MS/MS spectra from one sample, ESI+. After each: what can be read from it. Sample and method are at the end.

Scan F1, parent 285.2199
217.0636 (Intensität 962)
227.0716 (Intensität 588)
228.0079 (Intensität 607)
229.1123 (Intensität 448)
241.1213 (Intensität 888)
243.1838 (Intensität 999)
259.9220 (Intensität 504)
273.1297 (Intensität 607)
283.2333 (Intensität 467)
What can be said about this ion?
Tentative composition C20H29O+. Possibly formed in the source. RT = 6.7 min

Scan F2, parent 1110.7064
193.1309 (Intensität 152)
283.0202 (Intensität 433)
296.2564 (Intensität 121) C16H35NNaO2+
313.2733 (Intensität 121) C19H37O3+
340.8240 (Intensität 110)
445.0722 (Intensität 999)
446.0719 (Intensität 114)
535.4681 (Intensität 219)
549.2571 (Intensität 117)
594.2477 (Intensität 114)
595.3726 (Intensität 128)
682.6182 (Intensität 182)
683.6489 (Intensität 326) C43H88O3P+
684.6378 (Intensität 273)
688.5987 (Intensität 103) C40H83NO5P+
689.6208 (Intensität 98) C41H86O5P+
726.4468 (Intensität 114)
735.3979 (Intensität 109)
750.7457 (Intensität 96)
775.3411 (Intensität 109)
804.5410 (Intensität 121)
819.3514 (Intensität 152)
835.4957 (Intensität 114) C40H77NaO14P+
909.4279 (Intensität 103)
911.1847 (Intensität 100)
917.6985 (Intensität 103)
943.9987 (Intensität 152)
948.6351 (Intensität 217)
949.6501 (Intensität 121)
961.0538 (Intensität 110)
963.1196 (Intensität 188)
1054.0372 (Intensität 102)
1059.6755 (Intensität 147)
1094.4786 (Intensität 109)
1107.5927 (Intensität 117)
1110.7042 (Intensität 734) C54H106NNaO18P+ (precursor)
Best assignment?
Tentative composition C54H106NNaO18P+. Another ion of the same compound would help confirm this. RT = 7.9 min

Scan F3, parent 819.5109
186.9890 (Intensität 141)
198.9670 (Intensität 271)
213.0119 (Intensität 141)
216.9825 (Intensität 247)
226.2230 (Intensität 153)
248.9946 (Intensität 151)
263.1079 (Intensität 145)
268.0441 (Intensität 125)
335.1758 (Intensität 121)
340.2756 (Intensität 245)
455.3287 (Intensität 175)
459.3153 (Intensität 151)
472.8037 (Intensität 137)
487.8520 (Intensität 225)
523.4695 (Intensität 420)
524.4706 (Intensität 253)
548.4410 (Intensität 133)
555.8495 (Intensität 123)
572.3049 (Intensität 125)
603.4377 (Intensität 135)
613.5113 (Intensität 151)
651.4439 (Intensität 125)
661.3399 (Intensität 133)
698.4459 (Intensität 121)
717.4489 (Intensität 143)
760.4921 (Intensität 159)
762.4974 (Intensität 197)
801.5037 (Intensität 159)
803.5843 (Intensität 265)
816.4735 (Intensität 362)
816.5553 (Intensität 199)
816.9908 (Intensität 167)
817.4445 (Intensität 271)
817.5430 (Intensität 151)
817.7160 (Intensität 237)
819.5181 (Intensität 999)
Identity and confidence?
Tentative composition C44H77NaO10P+. Another ion of the same compound would help confirm this. RT = 8.7 min

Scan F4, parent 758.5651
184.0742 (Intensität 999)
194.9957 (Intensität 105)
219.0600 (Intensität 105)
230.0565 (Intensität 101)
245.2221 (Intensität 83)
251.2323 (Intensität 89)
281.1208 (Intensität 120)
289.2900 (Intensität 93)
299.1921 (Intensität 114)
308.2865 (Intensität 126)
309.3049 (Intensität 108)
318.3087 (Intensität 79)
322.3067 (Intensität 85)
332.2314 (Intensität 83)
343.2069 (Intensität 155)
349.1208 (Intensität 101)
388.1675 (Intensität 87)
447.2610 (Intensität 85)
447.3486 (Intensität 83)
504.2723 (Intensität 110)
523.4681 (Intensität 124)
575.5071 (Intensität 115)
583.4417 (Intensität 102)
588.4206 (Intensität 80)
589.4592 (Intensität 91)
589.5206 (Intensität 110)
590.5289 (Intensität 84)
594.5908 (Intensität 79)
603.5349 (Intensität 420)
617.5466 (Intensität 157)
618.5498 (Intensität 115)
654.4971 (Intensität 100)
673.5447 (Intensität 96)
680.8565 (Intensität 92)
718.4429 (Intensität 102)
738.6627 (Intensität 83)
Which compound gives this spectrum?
The ion is C42H81NO8P+. A better scan would help confirm this. RT = 8.8 min

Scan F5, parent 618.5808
336.3267 (Intensität 999) C22H42NO+
337.3281 (Intensität 235)
362.3400 (Intensität 519) C24H44NO+
363.3452 (Intensität 152)
364.3568 (Intensität 541) C24H46NO+
365.3618 (Intensität 182)
616.5787 (Intensität 45)
Best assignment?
Tentative composition C40H76NO3+. RT = 10.5 min

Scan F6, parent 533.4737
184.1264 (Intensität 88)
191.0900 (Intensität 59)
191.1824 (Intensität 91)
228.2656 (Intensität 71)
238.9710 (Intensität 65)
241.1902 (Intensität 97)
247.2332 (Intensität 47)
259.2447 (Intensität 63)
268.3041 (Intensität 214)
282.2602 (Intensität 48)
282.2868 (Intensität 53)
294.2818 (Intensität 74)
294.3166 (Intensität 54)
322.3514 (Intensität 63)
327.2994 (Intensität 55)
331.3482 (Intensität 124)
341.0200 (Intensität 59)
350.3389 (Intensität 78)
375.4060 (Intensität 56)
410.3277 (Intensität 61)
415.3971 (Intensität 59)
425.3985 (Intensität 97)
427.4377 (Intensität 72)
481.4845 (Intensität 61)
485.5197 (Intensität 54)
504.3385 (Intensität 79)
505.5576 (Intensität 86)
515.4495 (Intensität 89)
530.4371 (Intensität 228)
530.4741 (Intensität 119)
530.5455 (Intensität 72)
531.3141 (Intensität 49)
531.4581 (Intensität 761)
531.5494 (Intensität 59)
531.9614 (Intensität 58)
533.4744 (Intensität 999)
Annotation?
Likely siloxane background ion. A better scan would help confirm this. RT = 10.5 min

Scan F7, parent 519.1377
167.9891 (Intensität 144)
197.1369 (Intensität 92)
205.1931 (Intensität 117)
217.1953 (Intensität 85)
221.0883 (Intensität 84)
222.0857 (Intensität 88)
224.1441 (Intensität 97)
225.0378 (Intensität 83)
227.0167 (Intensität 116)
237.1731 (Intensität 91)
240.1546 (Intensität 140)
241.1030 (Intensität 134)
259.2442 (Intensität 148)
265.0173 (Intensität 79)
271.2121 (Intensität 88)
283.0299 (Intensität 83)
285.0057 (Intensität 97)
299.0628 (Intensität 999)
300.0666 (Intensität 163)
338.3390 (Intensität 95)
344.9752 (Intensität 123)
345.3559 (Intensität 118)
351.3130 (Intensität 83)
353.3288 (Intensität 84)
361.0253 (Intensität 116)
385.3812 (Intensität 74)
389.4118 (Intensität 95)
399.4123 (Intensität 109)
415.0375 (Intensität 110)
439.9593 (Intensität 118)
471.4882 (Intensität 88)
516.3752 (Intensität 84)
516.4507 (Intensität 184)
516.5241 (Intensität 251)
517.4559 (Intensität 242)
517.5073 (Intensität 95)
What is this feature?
Likely siloxane background ion. A better scan would help confirm this. RT = 10.6 min

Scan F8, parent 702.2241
164.1243 (Intensität 81)
195.0003 (Intensität 74)
223.0668 (Intensität 187)
225.0415 (Intensität 189) C13H7NO3+•
226.0516 (Intensität 79)
227.0205 (Intensität 90)
227.0428 (Intensität 152) C9H9NO6+•
250.0558 (Intensität 81) C8H12NO8+
252.2285 (Intensität 92)
266.9944 (Intensität 70)
268.9771 (Intensität 87) C6H5O12+
280.2632 (Intensität 72) C18H34NO+
284.0526 (Intensität 80)
285.0081 (Intensität 346) C7H9O12+
286.0115 (Intensität 108)
299.0613 (Intensität 376) C9H15O11+
300.0535 (Intensität 72)
308.2885 (Intensität 81)
311.2861 (Intensität 67)
324.9935 (Intensität 67)
341.0143 (Intensität 140) C13H9O11+
342.0180 (Intensität 177)
355.0701 (Intensität 999) C8H19O15+
356.0754 (Intensität 315)
357.0702 (Intensität 109)
359.0255 (Intensität 205) C13H11O12+
360.0267 (Intensität 110) C5H14NO17+
367.2222 (Intensität 76)
420.1992 (Intensität 66)
431.2785 (Intensität 69)
448.2480 (Intensität 121)
453.2226 (Intensität 121)
579.3555 (Intensität 271)
580.3509 (Intensität 82)
640.5684 (Intensität 78)
700.5589 (Intensität 67)
What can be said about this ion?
Tentative composition C30H40NO18+. RT = 10.9 min

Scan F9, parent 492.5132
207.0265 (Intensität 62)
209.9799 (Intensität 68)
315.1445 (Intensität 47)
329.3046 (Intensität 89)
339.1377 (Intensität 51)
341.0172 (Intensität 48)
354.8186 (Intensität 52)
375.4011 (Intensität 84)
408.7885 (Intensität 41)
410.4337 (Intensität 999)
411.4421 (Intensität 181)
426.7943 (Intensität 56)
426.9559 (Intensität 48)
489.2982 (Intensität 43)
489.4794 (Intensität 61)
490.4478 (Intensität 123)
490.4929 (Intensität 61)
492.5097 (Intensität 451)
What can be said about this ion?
Candidate ion formulas, none certain: C33H66NO+ 0.22. RT = 11.1 min

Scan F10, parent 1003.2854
225.0445 (Intensität 170)
281.0432 (Intensität 104) C16H9O5+
285.0064 (Intensität 191) C5H10NaO12+
286.0081 (Intensität 210) C12H7NaO7+•
299.0641 (Intensität 344)
301.0614 (Intensität 90)
304.0319 (Intensität 170)
341.0146 (Intensität 109) C13H9O11+
343.0057 (Intensität 100) C14H8NaO9+
355.0736 (Intensität 999)
356.0716 (Intensität 821) C13H17NaO10+•
357.0718 (Intensität 414) C20H14NaO5+
358.0704 (Intensität 191)
359.0296 (Intensität 820)
359.0662 (Intensität 151) C23H12NaO3+
360.0284 (Intensität 308) C11H13NaO12+•
371.1004 (Intensität 322)
372.0971 (Intensität 104)
373.0880 (Intensität 188) C17H18NaO8+
374.0740 (Intensität 104)
375.0751 (Intensität 177)
376.0934 (Intensität 92)
378.0422 (Intensität 109)
397.3141 (Intensität 132)
415.0395 (Intensität 82)
416.0591 (Intensität 128)
429.0872 (Intensität 551)
430.0984 (Intensität 363)
431.0838 (Intensität 367)
432.0872 (Intensität 151)
445.1210 (Intensität 209)
447.1169 (Intensität 325)
448.1164 (Intensität 260)
615.9707 (Intensität 131)
632.4940 (Intensität 163)
672.0066 (Intensität 107)
What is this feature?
Tentative composition C48H52NaO22+. RT = 11.7 min

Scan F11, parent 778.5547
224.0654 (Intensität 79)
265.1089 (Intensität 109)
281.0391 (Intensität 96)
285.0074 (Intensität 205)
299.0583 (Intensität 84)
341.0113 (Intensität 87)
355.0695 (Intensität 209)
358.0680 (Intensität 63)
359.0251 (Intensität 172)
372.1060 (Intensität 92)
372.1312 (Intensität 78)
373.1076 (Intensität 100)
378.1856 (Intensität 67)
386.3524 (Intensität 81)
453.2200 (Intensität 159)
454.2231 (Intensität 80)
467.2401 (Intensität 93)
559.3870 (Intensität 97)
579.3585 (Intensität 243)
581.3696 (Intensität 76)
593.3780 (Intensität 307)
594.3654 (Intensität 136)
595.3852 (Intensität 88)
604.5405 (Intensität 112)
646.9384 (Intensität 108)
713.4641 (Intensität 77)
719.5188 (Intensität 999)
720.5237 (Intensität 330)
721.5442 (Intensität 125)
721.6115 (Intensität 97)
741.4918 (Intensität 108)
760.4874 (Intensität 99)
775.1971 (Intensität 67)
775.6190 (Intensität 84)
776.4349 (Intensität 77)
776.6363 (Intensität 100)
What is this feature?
Tentative composition C41H81NO10P+. A better scan would help confirm this. RT = 12.0 min

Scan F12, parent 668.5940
175.1492 (Intensität 46)
186.1295 (Intensität 84)
248.1440 (Intensität 77) C18H18N+
259.2441 (Intensität 62)
334.3300 (Intensität 59)
336.3316 (Intensität 53)
351.2896 (Intensität 88) C22H39O3+
357.0659 (Intensität 50)
364.3544 (Intensität 453)
365.3658 (Intensität 92)
382.3109 (Intensität 49)
382.3828 (Intensität 42)
386.3357 (Intensität 628) C21H44N3O3+
387.3431 (Intensität 227)
389.3550 (Intensität 53)
417.2497 (Intensität 72)
428.7858 (Intensität 54)
429.0765 (Intensität 43)
466.4326 (Intensität 51)
485.3068 (Intensität 48)
486.4219 (Intensität 45)
517.3458 (Intensität 59)
524.3819 (Intensität 48)
525.3994 (Intensität 52)
537.2766 (Intensität 48)
550.5087 (Intensität 96) C37H64N3+ (loss of C2H14O5)
551.5031 (Intensität 86) C35H67O4+ (loss of C4H11N3O)
565.5226 (Intensität 54)
585.5063 (Intensität 48)
631.9138 (Intensität 70)
665.4168 (Intensität 68)
665.5616 (Intensität 45)
666.4232 (Intensität 53)
666.5740 (Intensität 70)
666.6392 (Intensität 48)
668.5941 (Intensität 999) C39H78N3O5+ (precursor)
What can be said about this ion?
Tentative composition C39H78N3O5+. Another ion of the same compound would help confirm this. RT = 12.1 min

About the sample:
Mass spectrometer: maXis
Sample metadata: method: C18 reversed phase, ESI, maXis Q-TOF; run type: blank
Project: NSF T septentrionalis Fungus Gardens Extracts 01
